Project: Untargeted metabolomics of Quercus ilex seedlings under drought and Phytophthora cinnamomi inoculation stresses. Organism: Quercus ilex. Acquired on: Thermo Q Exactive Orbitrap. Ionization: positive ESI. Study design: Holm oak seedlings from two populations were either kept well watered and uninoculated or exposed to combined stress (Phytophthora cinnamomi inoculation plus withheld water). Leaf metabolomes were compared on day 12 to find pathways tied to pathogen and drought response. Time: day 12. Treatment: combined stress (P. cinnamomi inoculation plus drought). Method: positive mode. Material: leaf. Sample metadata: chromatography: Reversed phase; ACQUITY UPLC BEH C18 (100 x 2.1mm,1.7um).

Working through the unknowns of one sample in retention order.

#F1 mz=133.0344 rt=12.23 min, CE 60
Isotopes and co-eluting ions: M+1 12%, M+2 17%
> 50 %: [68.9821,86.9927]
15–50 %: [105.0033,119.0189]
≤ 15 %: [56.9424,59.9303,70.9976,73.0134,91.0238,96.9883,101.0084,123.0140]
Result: Reads as magnesium adduct ion (MgC3H9O4+). (p = 0.97)

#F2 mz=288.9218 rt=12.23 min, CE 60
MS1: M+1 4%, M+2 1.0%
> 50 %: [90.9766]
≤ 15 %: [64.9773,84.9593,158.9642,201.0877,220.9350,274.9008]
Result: Likely inorganic or metal-containing ion. (p = 0.80)

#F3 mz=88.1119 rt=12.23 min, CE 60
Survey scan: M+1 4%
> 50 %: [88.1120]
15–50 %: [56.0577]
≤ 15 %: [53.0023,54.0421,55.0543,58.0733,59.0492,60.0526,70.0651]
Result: Tentative composition C5H14N+.

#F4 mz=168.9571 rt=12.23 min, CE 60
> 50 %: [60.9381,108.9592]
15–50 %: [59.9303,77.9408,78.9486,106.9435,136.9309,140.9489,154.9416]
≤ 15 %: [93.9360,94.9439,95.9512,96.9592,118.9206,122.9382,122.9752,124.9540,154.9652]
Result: Likely inorganic or metal-containing ion. (p = 0.80) The spectrum may be mixed.

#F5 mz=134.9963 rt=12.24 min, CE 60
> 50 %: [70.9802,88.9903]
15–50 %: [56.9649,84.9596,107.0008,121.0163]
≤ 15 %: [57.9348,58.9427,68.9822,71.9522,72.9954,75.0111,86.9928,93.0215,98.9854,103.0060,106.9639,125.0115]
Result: Reads as calcium adduct ion (CaC2H7O4+). (p = 0.93) The spectrum may be mixed.

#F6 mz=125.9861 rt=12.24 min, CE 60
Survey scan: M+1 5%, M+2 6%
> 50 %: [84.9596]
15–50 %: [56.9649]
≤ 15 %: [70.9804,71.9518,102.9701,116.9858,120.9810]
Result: Reads as calcium adduct ion (CaC3H4NO2+). (p = 0.65)

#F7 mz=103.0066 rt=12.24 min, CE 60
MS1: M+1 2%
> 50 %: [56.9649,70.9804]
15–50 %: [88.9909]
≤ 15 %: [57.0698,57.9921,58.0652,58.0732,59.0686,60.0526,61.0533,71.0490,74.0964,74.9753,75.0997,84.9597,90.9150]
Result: Reads as calcium adduct ion (CaC2H7O2+). (p = 0.87)

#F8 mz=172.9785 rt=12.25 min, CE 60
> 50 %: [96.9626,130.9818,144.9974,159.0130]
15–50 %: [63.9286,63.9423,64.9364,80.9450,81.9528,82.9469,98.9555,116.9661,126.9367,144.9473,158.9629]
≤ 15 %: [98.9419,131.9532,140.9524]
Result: Likely inorganic or metal-containing ion. (p = 0.80) The spectrum may be mixed.

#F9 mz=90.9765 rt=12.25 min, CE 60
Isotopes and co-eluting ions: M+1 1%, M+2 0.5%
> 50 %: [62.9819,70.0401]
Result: Likely inorganic or metal-containing ion. This scan alone may not settle the call. (p = 0.78)

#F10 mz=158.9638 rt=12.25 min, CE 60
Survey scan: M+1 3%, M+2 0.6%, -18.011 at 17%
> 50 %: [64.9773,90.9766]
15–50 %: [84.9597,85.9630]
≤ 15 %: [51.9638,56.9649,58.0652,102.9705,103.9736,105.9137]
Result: Likely inorganic or metal-containing ion. (p = 0.80)

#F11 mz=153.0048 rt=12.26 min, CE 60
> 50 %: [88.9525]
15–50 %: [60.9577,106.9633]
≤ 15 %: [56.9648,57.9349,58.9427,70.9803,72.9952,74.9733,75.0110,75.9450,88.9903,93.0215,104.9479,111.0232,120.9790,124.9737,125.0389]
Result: Likely inorganic or metal-containing ion. (p = 0.80) The spectrum may be mixed.

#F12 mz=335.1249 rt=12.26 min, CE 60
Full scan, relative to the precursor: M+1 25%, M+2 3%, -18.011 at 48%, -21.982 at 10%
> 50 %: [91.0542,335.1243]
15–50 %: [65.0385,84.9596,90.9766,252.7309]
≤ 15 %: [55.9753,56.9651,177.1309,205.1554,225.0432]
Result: [M+Na]+ of C19H20O4; probably Benzyl butyl phthalate, CCCCOC(=O)c1ccccc1C(=O)OCc1ccccc1 or a near isomer.

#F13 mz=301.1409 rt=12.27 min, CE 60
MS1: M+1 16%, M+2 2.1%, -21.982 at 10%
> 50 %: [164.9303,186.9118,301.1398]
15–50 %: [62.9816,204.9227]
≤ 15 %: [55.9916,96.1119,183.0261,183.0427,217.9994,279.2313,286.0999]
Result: Composition C16H22NaO4+; not identified further. This ion alone may not settle the call. Much of the strong signal is not assigned to this ion.

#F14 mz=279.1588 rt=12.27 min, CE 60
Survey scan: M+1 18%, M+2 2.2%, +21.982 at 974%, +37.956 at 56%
> 50 %: [149.0233 [C8H5O3+ (C8H18O lost)]]
15–50 %: [65.0385 [C5H5+],84.9596,121.0283 [C7H5O2+ (C9H18O2 lost)],158.9277]
≤ 15 %: [56.9649,57.0699,93.0334,102.9701,112.9221,121.0394,130.9329,164.9300,176.9382,204.9331,222.9436,232.9281,250.9386]
Result: [M+H]+ of C16H22O4; a weak lead is Dibutyl phthalate, CCCCOC(=O)c1ccccc1C(=O)OCCCC or something close to it. Likely class: Benzene and substituted derivatives. (p = 0.67).
Possible structures for C16H22O4 [M+H]+ (probability): Dibutyl phthalate, CCCCOC(=O)c1ccccc1C(=O)OCCCC: 67% | Diisobutyl phthalate, CC(C)COC(=O)c1ccccc1C(=O)OCC(C)C: 6% | not listed: 27%

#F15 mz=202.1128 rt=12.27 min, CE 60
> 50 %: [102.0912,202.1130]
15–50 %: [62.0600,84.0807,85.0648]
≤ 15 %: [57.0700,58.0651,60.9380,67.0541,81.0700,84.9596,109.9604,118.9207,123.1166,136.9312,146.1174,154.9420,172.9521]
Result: No confident formula. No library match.

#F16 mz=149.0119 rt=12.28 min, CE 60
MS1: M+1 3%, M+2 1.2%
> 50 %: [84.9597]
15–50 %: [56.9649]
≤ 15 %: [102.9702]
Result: Reads as calcium adduct ion (CaC3H9O4+). (p = 0.96)

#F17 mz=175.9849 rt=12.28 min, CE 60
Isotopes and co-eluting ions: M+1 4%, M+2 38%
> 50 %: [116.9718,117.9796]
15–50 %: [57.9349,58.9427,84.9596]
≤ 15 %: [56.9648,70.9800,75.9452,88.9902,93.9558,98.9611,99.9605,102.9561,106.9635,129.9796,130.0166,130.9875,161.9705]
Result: Likely inorganic or metal-containing ion. (p = 0.80)

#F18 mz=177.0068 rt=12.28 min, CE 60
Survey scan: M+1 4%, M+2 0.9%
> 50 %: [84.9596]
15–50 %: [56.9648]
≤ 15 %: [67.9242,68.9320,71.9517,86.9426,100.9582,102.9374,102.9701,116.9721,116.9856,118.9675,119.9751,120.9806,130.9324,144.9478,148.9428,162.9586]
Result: Likely inorganic or metal-containing ion. (p = 0.80)

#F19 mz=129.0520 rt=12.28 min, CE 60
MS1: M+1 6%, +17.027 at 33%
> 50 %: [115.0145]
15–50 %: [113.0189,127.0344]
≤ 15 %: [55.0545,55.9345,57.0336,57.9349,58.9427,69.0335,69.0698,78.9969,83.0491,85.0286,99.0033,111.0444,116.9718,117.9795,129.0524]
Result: Likely formula C4H10O3 ([M+Na]+, ion C4H10NaO3+). Much of the strong signal is not assigned to this ion.

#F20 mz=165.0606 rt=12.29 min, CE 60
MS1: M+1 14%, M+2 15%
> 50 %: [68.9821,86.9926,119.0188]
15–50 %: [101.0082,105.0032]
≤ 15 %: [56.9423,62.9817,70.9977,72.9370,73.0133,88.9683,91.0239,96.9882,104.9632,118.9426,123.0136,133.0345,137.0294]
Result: Reads as magnesium adduct ion (MgC4H13O5+). (p = 0.82)

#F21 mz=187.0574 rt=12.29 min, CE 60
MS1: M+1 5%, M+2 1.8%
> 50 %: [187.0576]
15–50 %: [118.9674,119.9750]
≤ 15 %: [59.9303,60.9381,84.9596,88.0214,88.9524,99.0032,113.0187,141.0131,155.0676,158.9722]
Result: Reads as calcium adduct ion (CaC6H15N2S+). (p = 0.56)

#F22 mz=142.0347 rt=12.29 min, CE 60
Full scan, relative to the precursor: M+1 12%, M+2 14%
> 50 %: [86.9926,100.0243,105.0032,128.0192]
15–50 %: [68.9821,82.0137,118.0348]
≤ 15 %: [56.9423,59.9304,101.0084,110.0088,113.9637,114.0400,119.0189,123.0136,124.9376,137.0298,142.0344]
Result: Neutral losses: C2H2O to 100.0243, C2H4O2 to 82.0137. No confident formula. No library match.

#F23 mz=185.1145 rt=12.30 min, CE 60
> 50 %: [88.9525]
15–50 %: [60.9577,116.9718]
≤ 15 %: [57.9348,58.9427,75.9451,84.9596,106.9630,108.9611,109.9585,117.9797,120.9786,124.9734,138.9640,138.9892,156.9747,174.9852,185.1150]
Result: Likely inorganic or metal-containing ion. (p = 0.80) The spectrum may be mixed.

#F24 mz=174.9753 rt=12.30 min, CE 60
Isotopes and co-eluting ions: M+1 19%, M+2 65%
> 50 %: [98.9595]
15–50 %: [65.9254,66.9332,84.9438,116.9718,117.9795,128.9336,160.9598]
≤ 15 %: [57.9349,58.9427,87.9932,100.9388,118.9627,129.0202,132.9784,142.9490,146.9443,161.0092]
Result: Likely inorganic or metal-containing ion. (p = 0.80)

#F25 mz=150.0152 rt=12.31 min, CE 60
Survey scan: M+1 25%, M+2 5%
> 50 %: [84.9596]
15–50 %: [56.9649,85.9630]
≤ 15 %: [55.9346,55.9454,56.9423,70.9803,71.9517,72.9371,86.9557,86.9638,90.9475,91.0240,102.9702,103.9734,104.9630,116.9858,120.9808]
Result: Likely inorganic or metal-containing ion. (p = 0.80)
